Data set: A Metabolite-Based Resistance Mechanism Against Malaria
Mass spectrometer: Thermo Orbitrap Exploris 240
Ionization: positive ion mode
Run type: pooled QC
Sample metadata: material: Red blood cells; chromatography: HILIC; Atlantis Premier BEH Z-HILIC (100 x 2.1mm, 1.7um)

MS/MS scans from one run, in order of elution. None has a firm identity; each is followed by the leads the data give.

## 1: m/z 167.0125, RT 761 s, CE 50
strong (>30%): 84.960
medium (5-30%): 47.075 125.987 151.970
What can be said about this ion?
Likely inorganic or metal-containing ion.

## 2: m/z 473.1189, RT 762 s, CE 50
strong (>30%): 81.033 [C5H5O+] 154.079 184.074 206.232 264.101
medium (5-30%): 145.065
What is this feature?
C14H27N4O10P2+; most likely C14H26N4O10P2 as [M+H]+. No structure assigned. Class: Organooxygen compounds. A better scan would help confirm this.
Ranked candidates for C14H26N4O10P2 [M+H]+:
C[N+](C)(C)CCOP(=O)(O)OP(=O)([O-])OCC1OC(n2ccc(N)nc2=O)CC1O (25%)
not listed (75%)

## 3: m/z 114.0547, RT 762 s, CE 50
strong (>30%): 44.049 [C2H6N+ (loss of C3H2O2)] 114.055 [precursor]
medium (5-30%): 43.018 [C2H3O+ (loss of C3H5NO)] 70.065 [C4H8N+ (loss of CO2)] 72.081 86.060 [C4H8NO+ (loss of CO)]
weak (<5%): 72.086
Which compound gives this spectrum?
The ion is C5H8NO2+. The spectrum may be mixed.
Ranked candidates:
N-acetylalanine, CC(=O)NC(C)C(=O)O as [M+H-H2O]+ (27%)
1-methylpyrrole-2,4-diol, Cn1cc(O)cc1O as [M+H]+ (4%)
not listed (69%)

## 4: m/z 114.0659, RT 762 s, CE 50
strong (>30%): 44.049 [C2H6N+ (loss of C2H2N2O)] 114.066 [precursor]
medium (5-30%): 43.018 [C2H3O+ (loss of C2H5N3)] 58.065 [C3H8N+ (loss of CN2O)] 72.081 86.060 86.071 [C3H8N3+ (loss of CO)]
weak (<5%): 52.071 68.049
Identity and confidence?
[M+H]+ of C4H7N3O, probably Creatinine, CN1CC(=O)NC1=N. Class: Carboxylic acids and derivatives.
Ranked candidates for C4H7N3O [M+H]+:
Creatinine, CN1CC(=O)NC1=N (87%)
not listed (13%)

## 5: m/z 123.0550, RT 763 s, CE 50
strong (>30%): 123.055 [precursor]
medium (5-30%): 80.049 [C5H6N+ (loss of HNCO)]
weak (<5%): 76.094 78.034 [C5H4N+ (loss of CH3NO)] 96.044 [C5H6NO+ (loss of HCN)] 106.028 [C6H4NO+ (loss of NH3)]
What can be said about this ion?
[M+H]+ of C6H6N2O, probably Nicotinamide, NC(=O)c1cccnc1. Class: Pyridines and derivatives.
Ranked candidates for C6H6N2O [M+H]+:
Nicotinamide, NC(=O)c1cccnc1 (71%)
not listed (29%)

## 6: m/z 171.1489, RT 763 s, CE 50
strong (>30%): 46.065 [C2H8N+] 55.054 [C4H7+] 72.045 [C3H6NO+ (loss of C6H13N)] 89.071 [C3H9N2O+ (loss of C6H10)] 100.076 [C5H10NO+ (loss of C4H9N)] 111.844 171.150 [precursor]
Best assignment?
[M+H]+ of C9H18N2O, probably 3-Cyclohexyl-1,1-dimethylurea, CN(C)C(=O)NC1CCCCC1. Class: Organic carbonic acids and derivatives.
Ranked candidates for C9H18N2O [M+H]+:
3-Cyclohexyl-1,1-dimethylurea, CN(C)C(=O)NC1CCCCC1 (90%)
not listed (10%)

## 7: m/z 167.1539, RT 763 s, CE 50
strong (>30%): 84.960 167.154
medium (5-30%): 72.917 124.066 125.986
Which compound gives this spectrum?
Ion formula probably C10H19N2+. Much of the strong signal is not assigned to this ion. The spectrum may be mixed.

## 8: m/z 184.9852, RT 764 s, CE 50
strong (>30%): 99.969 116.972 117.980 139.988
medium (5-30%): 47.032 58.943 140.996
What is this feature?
Likely inorganic or metal-containing ion.
